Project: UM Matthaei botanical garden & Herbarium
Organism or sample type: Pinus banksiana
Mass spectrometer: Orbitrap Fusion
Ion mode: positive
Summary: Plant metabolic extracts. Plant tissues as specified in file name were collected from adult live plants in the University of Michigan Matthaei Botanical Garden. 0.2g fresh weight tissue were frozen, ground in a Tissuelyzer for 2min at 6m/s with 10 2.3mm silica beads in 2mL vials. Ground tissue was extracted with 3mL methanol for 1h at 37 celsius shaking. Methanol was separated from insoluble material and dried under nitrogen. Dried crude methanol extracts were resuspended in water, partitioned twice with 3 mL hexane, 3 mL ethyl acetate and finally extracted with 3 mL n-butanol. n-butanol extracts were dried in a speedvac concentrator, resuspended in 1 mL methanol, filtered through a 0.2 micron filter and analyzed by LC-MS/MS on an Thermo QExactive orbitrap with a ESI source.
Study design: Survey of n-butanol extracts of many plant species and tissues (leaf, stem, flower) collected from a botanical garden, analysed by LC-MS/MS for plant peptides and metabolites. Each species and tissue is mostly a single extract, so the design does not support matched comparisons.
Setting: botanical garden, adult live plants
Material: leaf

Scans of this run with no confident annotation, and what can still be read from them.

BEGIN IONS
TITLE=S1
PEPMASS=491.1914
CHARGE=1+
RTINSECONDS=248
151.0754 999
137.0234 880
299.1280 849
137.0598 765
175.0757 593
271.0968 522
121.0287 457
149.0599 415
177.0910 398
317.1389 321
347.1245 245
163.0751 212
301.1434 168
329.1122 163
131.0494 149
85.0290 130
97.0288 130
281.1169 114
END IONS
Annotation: Main product ions: 151.0754 C9H11O2+, 137.0234 C7H5O3+. Best ion formula, uncertain: C25H31O10+.

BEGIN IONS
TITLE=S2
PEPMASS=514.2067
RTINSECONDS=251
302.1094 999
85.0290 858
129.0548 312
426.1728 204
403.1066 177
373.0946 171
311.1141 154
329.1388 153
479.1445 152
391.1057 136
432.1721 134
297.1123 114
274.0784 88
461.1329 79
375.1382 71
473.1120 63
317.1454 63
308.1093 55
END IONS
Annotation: By mass alone: 129.0548 C6H9O3+, 85.0290 C4H5O2+. Formula: undetermined. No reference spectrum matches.

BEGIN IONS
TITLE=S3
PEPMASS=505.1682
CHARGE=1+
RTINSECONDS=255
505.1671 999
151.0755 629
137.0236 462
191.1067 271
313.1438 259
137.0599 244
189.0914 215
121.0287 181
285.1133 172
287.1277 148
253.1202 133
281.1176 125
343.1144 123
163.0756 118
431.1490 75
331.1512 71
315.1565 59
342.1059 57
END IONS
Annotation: Neutral losses: C6H10O5 to 343.1144. Ion C23H30NaO11+, likely [M+Na]+ of C23H30O11; structure open. A better scan would help confirm this.

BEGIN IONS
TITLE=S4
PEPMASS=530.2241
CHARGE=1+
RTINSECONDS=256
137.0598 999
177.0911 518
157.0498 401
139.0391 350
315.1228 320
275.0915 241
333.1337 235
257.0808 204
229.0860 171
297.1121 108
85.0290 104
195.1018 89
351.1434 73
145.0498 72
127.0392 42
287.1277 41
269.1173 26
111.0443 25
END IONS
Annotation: Fragments: 177.0911 C11H13O2+, 157.0498 C7H9O4+, 137.0598 C8H9O2+. Best ion formula, uncertain: C24H36NO12+.

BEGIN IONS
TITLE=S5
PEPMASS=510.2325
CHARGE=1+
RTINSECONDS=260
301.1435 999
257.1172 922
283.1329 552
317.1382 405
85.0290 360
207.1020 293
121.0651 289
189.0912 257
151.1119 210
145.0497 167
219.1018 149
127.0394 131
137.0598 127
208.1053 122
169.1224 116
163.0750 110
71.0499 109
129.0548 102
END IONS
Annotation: Likely Massonianoside B, COc1cc(C2Oc3c(O)cc(CCCO)cc3C2CO)ccc1OC1OC(C)C(O)C(O)C1O or a close isomer (C25H32O10, [M+NH4]+).
Candidates for C25H32O10 [M+NH4]+, with the chance of each: Massonianoside B, COc1cc(C2Oc3c(O)cc(CCCO)cc3C2CO)ccc1OC1OC(C)C(O)C(O)C1O: 0.10; COc1cc(C2Oc3c(OC)cc(CCCO)cc3C2COC2OC(CO)C(O)C2O)ccc1O: 0.04; something else: 0.86

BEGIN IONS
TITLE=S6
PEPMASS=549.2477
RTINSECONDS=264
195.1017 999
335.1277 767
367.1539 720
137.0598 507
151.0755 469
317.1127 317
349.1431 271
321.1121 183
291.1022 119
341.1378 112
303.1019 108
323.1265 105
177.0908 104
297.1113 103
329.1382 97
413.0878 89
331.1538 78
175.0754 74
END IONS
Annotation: Tentative formulas, best first: C32H37O8+ 0.85. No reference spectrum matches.

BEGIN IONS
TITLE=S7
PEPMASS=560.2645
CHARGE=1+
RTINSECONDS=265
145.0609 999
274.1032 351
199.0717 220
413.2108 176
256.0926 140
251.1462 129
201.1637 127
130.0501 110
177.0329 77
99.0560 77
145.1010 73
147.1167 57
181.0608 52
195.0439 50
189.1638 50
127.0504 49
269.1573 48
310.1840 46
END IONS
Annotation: Best ion formula, uncertain: C24H43NNaO12+. This ion alone may not settle the call.

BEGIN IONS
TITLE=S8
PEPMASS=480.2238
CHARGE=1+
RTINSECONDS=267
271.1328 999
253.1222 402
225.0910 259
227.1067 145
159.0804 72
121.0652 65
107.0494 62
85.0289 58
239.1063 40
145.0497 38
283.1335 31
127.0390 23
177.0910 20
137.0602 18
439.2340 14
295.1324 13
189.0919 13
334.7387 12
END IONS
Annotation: Ion C24H34NO9+, likely [M+NH4]+ of C24H30O9; structure open.
Candidates for C24H30O9 [M+NH4]+, with the chance of each: OCCCc1ccc2c(c1)C(CO)C(c1ccc(OC3OC(CO)C(O)C(O)C3O)cc1)O2: 0.09; OCCCc1ccc2c(c1)C(COC1OC(CO)C(O)C(O)C1O)C(c1ccc(O)cc1)O2 (in silico): 0.05; something else: 0.86

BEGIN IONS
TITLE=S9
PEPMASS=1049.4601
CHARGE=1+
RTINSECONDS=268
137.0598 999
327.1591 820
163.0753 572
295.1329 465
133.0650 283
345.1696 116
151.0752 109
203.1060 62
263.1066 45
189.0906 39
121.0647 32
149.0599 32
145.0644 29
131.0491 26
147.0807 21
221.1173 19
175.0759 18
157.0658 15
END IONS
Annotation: Best ion formula, uncertain: C52H73O22+.
Candidates for C26H36O11 [2M+H]+, with the chance of each: Secoisolariciresinol monoglucoside, COc1cc(CC(CO)C(COC2OC(CO)C(O)C(O)C2O)Cc2ccc(O)c(OC)c2)ccc1O: 0.30; COc1cc(CC(CO)C(CO)Cc2ccc(OC3OC(CO)C(O)C(O)C3O)c(OC)c2)ccc1O: 0.03; something else: 0.67

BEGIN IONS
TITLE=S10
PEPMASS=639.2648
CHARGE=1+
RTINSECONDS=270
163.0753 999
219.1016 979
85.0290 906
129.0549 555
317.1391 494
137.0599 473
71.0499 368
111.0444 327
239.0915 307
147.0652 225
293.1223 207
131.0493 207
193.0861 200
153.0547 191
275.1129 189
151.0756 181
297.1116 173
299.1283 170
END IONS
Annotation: Assigned ions: 219.1016 C13H15O3+, 163.0753 C10H11O2+, 85.0290 C4H5O2+. Ion C31H43O14+, likely [M+H]+ of C31H42O14; structure open.

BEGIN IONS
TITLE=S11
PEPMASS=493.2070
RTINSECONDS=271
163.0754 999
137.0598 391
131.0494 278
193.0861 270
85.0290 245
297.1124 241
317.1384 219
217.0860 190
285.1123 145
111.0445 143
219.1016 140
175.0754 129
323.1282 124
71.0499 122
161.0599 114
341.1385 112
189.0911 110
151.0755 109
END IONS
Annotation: Ion C25H33O10+, likely [M+H]+ of C25H32O10; structure open.

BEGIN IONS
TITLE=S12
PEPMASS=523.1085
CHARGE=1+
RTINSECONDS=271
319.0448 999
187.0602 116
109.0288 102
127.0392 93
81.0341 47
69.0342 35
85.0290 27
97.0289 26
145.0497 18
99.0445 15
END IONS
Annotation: Fragments: 319.0448 C15H11O8+, 187.0602 C8H11O5+. [M+H]+ of C23H22O14; a weak lead is Myricetin 3-(6-acetylgalactoside), CC(=O)OCC1OC(Oc2c(-c3cc(O)c(O)c(O)c3)oc3cc(O)cc(O)c3c2=O)C(O)C(O)C1O or something close to it. Likely class: Flavonoids.

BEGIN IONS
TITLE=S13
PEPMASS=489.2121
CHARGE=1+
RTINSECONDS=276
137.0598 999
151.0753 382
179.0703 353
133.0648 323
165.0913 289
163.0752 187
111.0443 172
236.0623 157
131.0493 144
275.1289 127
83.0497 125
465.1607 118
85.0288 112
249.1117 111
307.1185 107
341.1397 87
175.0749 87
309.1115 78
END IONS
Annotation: Best ion formula, uncertain: C26H33O9+.

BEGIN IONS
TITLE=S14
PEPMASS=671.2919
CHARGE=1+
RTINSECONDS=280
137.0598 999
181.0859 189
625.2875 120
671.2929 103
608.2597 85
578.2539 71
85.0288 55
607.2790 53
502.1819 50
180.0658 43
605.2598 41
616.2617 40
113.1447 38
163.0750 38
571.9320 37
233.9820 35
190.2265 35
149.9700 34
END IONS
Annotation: Neutral losses: CH2O2 to 625.2875. Best ion formula, uncertain: C32H47O15+.
Candidates for C32H46O15 [M+H]+, with the chance of each: COc1cc(CC(COC2OC(C)C(O)C(O)C2O)C(COC2OC(CO)C(O)C(O)C2O)Cc2ccc(O)c(OC)c2)ccc1O: 0.17; something else: 0.83

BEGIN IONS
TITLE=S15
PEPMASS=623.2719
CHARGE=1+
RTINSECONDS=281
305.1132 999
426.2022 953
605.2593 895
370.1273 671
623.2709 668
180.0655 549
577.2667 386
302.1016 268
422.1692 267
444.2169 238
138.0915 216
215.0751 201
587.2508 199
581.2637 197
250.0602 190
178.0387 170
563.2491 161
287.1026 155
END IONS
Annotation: Neutral losses: 2 H2O to 587.2508, C2H2O to 581.2637, CH2O2 to 577.2667, C2H4O2 to 563.2491. Fragment formulas: 426.2022 C23H28N3O5+, 305.1132 C15H17N2O5+. Ion C32H39N4O9+, likely [M+H]+ of C32H38N4O9; structure open.

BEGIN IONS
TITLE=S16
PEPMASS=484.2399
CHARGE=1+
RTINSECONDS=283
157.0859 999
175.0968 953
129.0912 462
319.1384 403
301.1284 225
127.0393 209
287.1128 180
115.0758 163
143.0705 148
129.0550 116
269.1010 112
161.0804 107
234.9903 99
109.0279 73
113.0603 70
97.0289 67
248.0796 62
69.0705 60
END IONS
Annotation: Ion C20H38NO12+, likely [M+NH4]+ of C20H34O12; structure open. A better scan would help confirm this.
Candidates for C20H34O12 [M+NH4]+, with the chance of each: CCCCCC=CC(=O)OC1OC(CO)C(O)C(O)C1OC1OC(CO)C(O)C(O)C1O (in silico): 0.08; CCC=CCCCC(=O)OC1OC(COC2OC(CO)C(O)C(O)C2O)C(O)C(O)C1O (in silico): 0.05; CC(C)C1C=CC(C)(OC2OC(CO)C(OC3OC(CO)C(O)C(O)C3O)C(O)C2O)O1: 0.03; something else: 0.84

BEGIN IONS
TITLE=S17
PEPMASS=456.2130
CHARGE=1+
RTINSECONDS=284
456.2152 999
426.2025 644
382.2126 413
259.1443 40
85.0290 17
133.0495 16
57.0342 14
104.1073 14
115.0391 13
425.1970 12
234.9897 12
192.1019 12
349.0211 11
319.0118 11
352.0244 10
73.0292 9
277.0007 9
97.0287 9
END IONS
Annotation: Neutral losses: CH2O to 426.2025, C2H2O3 to 382.2126. Best ion formula, uncertain: C24H30N3O6+. A better scan would help confirm this.

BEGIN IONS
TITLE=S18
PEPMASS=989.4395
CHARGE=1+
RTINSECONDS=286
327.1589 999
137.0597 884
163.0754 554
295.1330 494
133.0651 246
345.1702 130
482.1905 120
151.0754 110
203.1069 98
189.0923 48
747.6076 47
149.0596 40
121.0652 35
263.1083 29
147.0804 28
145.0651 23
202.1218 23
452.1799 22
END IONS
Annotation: Best ion formula, uncertain: C45H74KO21+. This ion alone may not settle the call.

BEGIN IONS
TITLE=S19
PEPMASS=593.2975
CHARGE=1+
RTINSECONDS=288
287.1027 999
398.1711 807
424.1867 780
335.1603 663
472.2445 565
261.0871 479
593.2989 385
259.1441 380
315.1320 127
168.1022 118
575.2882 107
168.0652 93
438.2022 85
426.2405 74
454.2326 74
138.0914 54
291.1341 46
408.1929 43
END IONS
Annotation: Neutral losses: H2O to 575.2882. Assigned ions: 472.2445 C25H34N3O6+, 424.1867 C23H26N3O5+, 398.1711 C21H24N3O5+, 335.1603 C17H23N2O5+, 287.1027 C15H15N2O4+, 261.0871 C13H13N2O4+. Best ion formula, uncertain: C32H41N4O7+.

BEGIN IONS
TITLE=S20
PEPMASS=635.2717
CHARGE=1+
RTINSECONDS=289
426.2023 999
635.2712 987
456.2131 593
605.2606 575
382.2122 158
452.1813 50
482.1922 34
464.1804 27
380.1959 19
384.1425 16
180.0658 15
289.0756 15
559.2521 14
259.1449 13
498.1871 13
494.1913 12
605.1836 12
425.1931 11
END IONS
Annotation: Neutral losses: CH2O to 605.2606. Ion C33H39N4O9+, likely [M+H]+ of C33H38N4O9; structure open. A better scan would help confirm this.

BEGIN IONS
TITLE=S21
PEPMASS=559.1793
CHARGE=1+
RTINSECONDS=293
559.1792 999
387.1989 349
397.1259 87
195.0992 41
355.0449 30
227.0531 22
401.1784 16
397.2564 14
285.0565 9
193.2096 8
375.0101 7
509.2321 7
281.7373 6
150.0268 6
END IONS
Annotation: Neutral losses: C6H10O5 to 397.1259. Best ion formula, uncertain: C28H31O12+. A better scan would help confirm this.

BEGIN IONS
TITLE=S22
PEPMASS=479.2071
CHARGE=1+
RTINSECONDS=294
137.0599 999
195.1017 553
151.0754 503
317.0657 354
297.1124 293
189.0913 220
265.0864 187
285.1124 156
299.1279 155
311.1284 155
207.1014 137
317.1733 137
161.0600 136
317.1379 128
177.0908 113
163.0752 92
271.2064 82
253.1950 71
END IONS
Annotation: Best ion formula, uncertain: C28H31O7+.

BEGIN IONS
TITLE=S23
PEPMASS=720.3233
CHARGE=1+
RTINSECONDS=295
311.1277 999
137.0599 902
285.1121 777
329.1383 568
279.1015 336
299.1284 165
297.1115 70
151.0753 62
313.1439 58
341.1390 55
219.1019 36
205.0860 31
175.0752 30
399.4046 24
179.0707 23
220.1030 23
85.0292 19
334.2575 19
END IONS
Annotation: Assigned ions: 329.1383 C19H21O5+, 311.1277 C19H19O4+, 285.1121 C17H17O4+, 137.0599 C8H9O2+. Ion C36H50NO14+, likely [M+NH4]+ of C36H46O14; structure open.

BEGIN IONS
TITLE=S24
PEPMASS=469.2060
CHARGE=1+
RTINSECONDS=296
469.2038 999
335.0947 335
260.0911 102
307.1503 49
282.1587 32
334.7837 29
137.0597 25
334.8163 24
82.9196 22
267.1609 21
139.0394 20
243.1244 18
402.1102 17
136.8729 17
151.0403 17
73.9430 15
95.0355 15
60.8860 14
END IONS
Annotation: Ion C21H34NaO10+, likely [M+Na]+ of C21H34O10; structure open. A better scan would help confirm this.

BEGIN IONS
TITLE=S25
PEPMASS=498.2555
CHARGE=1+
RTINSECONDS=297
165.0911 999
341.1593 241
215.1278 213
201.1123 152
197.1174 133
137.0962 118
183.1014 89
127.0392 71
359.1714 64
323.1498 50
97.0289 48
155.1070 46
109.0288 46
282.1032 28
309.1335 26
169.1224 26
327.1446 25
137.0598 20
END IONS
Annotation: By mass alone: 137.0962 C9H13O+, 127.0392 C6H7O3+. Formula: undetermined. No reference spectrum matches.
